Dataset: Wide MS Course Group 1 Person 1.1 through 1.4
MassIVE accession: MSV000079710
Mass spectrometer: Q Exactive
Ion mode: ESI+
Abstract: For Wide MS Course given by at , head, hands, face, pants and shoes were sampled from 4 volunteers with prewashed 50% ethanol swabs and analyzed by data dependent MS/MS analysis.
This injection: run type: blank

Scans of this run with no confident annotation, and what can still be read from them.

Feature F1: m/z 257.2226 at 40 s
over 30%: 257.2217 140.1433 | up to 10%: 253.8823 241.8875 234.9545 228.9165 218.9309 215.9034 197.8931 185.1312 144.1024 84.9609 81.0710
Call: Ranked ion formulas (unconfirmed): C14H29N2O2+, score 0.17. Low-mass fragments fit 144.1024 C7H14NO2+, 140.1433 C9H18N+.

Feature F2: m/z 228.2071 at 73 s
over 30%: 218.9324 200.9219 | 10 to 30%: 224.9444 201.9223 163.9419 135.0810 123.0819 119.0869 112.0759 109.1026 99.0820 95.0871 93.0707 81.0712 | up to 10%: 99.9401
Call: Low-mass fragments fit 112.0759 C6H10NO+.

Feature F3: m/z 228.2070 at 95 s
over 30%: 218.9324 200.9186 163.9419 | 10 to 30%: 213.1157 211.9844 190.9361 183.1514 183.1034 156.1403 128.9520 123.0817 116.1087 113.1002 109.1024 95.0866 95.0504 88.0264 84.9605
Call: Ion formula probably C12H26N3O+. The call may need more than this one scan.

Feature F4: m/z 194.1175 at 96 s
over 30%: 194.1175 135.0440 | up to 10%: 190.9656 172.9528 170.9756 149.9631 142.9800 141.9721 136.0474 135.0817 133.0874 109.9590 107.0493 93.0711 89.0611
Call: Ion formula C11H16NO2+; adduct and structure open. This scan alone may not settle the call. Confidence 0.98.
Peaks: 194.1175 C11H16NO2+ (precursor); 135.0440 C8H7O2+ (loss of C3H9N); 107.0493 C7H7O+ (loss of C4H9NO)

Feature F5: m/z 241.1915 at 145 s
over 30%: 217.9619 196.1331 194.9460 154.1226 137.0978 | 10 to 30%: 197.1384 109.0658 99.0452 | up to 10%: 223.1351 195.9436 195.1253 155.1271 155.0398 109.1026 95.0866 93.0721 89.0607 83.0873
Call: Ion formula probably C13H25N2O2+. This scan alone may not settle the call. Confidence 0.77.
Peaks: 196.1331 C11H18NO2+ (loss of C2H7N); 154.1226 C9H16NO+ (loss of C4H9NO); 109.0658 C7H9O+ (loss of C6H16N2O); 99.0452 C5H7O2+ (loss of C8H18N2); 95.0866 C7H11+ (loss of C6H14N2O2)

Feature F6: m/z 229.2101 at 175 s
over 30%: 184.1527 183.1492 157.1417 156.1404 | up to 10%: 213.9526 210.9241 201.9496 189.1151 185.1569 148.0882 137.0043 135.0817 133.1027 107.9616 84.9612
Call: Ion formula probably C12H26N3O+. What was isolated is the M+1 isotope of that ion.

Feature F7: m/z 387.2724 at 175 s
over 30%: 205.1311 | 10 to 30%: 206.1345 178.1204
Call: Ion formula C20H36N4NaO2+; adduct and structure open. Confidence 0.98.
Peaks: 205.1311 C10H18N2NaO+ (loss of C10H18N2O); 178.1204 C9H17NNaO+

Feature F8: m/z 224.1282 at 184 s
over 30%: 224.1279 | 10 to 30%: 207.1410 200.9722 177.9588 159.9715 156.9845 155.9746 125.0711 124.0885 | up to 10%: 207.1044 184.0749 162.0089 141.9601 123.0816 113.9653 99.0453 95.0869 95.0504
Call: Ion formula probably C12H18NO3+. Some main peaks are unassigned, so the spectrum may be mixed.

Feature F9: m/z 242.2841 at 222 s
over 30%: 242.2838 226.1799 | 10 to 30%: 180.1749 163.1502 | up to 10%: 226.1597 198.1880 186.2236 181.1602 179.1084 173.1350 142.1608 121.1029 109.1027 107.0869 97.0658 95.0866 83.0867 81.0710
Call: Ion formula probably C16H36N+. The call may need more than this one scan. Some main peaks are unassigned, so the spectrum may be mixed.

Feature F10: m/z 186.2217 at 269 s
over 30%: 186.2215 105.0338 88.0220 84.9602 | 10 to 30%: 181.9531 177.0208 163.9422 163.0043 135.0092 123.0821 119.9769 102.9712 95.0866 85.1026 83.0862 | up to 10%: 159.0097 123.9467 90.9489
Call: Ion formula probably C12H28N+. The call may need more than this one scan. Some main peaks are unassigned, so the spectrum may be mixed.

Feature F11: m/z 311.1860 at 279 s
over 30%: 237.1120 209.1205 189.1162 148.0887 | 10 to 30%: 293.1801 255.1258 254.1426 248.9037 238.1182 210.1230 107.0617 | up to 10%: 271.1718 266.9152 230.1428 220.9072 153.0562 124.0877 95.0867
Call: Ion formula probably C17H27O5+. This scan alone may not settle the call. Some main peaks are unassigned, so the spectrum may be mixed.

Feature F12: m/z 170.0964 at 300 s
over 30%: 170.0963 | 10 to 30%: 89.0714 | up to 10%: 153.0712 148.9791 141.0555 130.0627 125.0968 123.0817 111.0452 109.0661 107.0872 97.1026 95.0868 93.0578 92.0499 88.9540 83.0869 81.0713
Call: Ion formula C12H12N+; adduct and structure open.

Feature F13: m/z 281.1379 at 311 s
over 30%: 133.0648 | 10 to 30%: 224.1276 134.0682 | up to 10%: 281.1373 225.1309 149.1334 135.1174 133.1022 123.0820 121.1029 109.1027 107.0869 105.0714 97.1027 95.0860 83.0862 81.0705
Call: Ion formula probably C15H21O5+. The call may need more than this one scan. Confidence 0.66.
Peaks: 281.1373 C15H21O5+ (precursor); 133.0648 C9H9O+ (loss of C6H12O4); 95.0860 C7H11+ (loss of C8H10O5); 83.0862 C6H11+ (loss of C9H10O5); 81.0705 C6H9+

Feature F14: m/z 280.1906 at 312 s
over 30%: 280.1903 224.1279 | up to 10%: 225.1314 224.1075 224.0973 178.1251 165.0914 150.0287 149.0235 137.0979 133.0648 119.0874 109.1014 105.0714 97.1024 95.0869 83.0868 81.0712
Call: Ion formula C16H26NO3+; adduct and structure open. This scan alone may not settle the call. Confidence 0.97.
Peaks: 280.1903 C16H26NO3+ (precursor); 224.1279 C12H18NO3+ (loss of C4H8); 165.0914 C10H13O2+ (loss of C6H13NO); 149.0235 C8H5O3+ (loss of C8H21N); 133.0648 C9H9O+ (loss of C7H17NO2); 109.1014 C8H13+ (loss of C8H13NO3)

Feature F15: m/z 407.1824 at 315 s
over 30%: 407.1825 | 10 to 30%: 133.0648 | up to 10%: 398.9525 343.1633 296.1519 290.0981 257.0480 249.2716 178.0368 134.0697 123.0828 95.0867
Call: Unassigned.

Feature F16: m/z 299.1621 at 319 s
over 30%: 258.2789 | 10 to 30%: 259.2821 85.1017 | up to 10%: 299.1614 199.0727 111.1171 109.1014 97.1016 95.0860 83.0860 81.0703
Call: Ion formula C12H28O6P+; adduct and structure open. This scan alone may not settle the call. Some main peaks are unassigned, so the spectrum may be mixed.

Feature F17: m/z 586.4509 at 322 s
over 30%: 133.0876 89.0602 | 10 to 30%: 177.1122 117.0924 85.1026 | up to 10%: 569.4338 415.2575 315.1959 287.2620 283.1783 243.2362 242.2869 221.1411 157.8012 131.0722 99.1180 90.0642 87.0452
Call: Tentatively CCCCCCCCCCCOCCOCCOCCOCCOCCOCCOCCOCCOCCO or a related isomer (C29H60O10, [M+NH4]+). This scan alone may not settle the call. Confidence 0.56.
Peaks: 315.1959 C20H27O3+; 177.1122 C8H17O4+; 89.0602 C4H9O2+
Chance of each structure for C29H60O10 [M+NH4]+: CCCCCCCCCCCOCCOCCOCCOCCOCCOCCOCCOCCOCCO: 0.56; other: 0.44

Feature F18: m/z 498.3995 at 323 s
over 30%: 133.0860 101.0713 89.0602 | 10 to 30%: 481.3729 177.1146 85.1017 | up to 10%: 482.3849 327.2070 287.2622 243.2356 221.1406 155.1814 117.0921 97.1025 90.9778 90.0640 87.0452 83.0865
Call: Tentatively CCCCCCCCCCCOCCOCCOCCOCCOCCOCCOCCO or a related isomer (C25H52O8, [M+NH4]+). Confidence 0.55.
Peaks: 481.3729 C25H53O8+ (loss of NH3); 177.1146 C11H15NO+•; 133.0860 C6H13O3+; 89.0602 C4H9O2+; 85.1017 C6H13+
Chance of each structure for C25H52O8 [M+NH4]+: CCCCCCCCCCCOCCOCCOCCOCCOCCOCCOCCO: 0.55; other: 0.45

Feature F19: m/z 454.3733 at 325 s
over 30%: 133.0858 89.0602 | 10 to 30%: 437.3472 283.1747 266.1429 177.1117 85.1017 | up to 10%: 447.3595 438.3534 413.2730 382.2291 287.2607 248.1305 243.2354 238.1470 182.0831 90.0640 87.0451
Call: Tentatively CCCCCCCCCCCOCCOCCOCCOCCOCCOCCO or a related isomer (C23H48O7, [M+NH4]+). Class: Organooxygen compounds. Confidence 0.64.
Peaks: 437.3472 C23H49O7+ (loss of NH3); 283.1747 C12H27O7+ (loss of C11H25N); 177.1117 C8H17O4+; 133.0858 C6H13O3+; 89.0602 C4H9O2+; 85.1017 C6H13+
Chance of each structure for C23H48O7 [M+NH4]+: CCCCCCCCCCCOCCOCCOCCOCCOCCOCCO: 0.64; other: 0.36

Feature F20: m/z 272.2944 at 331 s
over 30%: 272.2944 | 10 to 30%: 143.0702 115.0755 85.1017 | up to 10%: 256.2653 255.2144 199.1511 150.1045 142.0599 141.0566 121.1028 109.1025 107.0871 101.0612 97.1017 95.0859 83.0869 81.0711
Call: Ion formula probably C17H38NO+.

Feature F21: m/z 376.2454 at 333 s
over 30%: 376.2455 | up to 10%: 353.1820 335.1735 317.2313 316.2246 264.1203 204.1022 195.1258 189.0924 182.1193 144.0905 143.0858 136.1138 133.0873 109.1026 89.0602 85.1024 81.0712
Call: Likely formula C20H35NO4 ([M+Na]+, ion C20H35NNaO4+). Confidence 0.79.
Peaks: 376.2455 C20H35NNaO4+ (precursor); 316.2246 C18H31NNaO2+ (loss of C2H4O2); 264.1203 C12H19NNaO4+ (loss of C8H16); 204.1022 C12H14NO2+ (loss of C8H21NaO2); 195.1258 C11H17NO2+•; 189.0924 C12H13O2+ (loss of C8H22NNaO2); 143.0858 C11H11+

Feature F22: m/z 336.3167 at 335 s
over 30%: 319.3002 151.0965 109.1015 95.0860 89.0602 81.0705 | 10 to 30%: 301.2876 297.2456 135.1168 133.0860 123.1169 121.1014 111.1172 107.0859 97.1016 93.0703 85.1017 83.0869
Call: Low-mass fragments fit 135.1168 C10H15+, 133.0860 C6H13O3+, 123.1169 C9H15+, 121.1014 C9H13+, 111.1172 C8H15+, 109.1015 C8H13+, 107.0859 C8H11+, 97.1016 C7H13+, 95.0860 C7H11+, 93.0703 C7H9+, 89.0602 C4H9O2+, 85.1017 C6H13+, 81.0705 C6H9+. Possible markers: 133.0860 (polyethylene glycol unit), 89.0602 (polyethylene glycol unit).

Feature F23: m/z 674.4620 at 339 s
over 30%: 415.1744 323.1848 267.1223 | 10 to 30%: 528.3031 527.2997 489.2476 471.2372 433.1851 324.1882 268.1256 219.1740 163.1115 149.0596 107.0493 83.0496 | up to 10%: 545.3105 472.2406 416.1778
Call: Likely CC(C)(C)c1cc(CCC(=O)OCC(CO)(CO)COC(=O)CCc2cc(C(C)(C)C)c(O)c(C(C)(C)C)c2)cc(C(C)(C)C)c1O (C39H60O8, [M+NH4]+). Class: Benzene and substituted derivatives. Confidence 0.76.
Peaks: 545.3105 C31H45O8+ (loss of C8H19N); 489.2476 C27H37O8+ (loss of C12H27N); 433.1851 C23H29O8+; 323.1848 C18H27O5+; 267.1223 C14H19O5+; 219.1740 C15H23O+ from *Cc1cc(C(C)(C)C)c(O)c(C(C)(C)C)c1; 163.1115 C11H15O+; 149.0596 C9H9O2+; 107.0493 C7H7O+ hydroxybenzyl; 83.0496 C5H7O+
Chance of each structure for C39H60O8 [M+NH4]+: CC(C)(C)c1cc(CCC(=O)OCC(CO)(CO)COC(=O)CCc2cc(C(C)(C)C)c(O)c(C(C)(C)C)c2)cc(C(C)(C)C)c1O: 0.76; other: 0.24

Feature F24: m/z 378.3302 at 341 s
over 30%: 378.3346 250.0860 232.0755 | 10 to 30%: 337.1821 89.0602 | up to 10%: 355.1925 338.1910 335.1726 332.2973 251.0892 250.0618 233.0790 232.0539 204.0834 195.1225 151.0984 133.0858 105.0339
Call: Low-mass fragments fit 151.0984 C7H11N4+, 89.0602 C4H9O2+. Possible markers: 89.0602 (polyethylene glycol unit).

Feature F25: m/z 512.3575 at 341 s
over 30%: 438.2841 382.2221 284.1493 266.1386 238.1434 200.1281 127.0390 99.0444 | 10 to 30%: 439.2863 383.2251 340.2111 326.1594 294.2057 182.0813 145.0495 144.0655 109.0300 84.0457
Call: Ion formula probably C28H50NO7+. Confidence 0.64.
Peaks: 382.2221 C20H32NO6+ (loss of C8H18O); 326.1594 C16H24NO6+ (loss of C12H26O); 284.1493 C14H22NO5+; 266.1386 C14H20NO4+; 238.1434 C13H20NO3+; 200.1281 C10H18NO3+; 182.0813 C9H12NO3+; 145.0495 C6H9O4+; 144.0655 C6H10NO3+; 127.0390 C6H7O3+; 99.0444 C5H7O2+
